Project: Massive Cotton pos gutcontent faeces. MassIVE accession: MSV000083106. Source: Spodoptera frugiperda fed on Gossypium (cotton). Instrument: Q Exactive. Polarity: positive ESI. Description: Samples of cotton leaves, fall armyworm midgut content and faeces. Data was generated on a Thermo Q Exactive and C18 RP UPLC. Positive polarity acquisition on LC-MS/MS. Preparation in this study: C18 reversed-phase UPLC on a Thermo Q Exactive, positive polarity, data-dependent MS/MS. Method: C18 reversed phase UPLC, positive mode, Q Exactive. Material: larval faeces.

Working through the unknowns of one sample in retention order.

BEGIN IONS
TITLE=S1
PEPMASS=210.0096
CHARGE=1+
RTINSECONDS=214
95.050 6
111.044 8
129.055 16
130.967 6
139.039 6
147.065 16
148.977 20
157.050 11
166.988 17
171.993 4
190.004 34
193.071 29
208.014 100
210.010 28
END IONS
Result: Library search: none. No confident formula. Losses from the precursor: HF to 190.004.

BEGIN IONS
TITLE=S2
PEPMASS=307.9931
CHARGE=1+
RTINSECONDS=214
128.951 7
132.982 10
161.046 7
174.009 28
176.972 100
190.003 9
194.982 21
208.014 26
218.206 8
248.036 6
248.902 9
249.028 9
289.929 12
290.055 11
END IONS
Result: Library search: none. Ranked ion formulas (unconfirmed): C7H12KNO8P+ 0.25.

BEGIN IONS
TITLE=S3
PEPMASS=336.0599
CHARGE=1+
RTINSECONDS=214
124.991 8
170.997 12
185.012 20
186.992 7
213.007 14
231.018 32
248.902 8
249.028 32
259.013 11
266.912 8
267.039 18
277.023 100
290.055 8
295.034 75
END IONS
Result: Likely metal adduct ion.
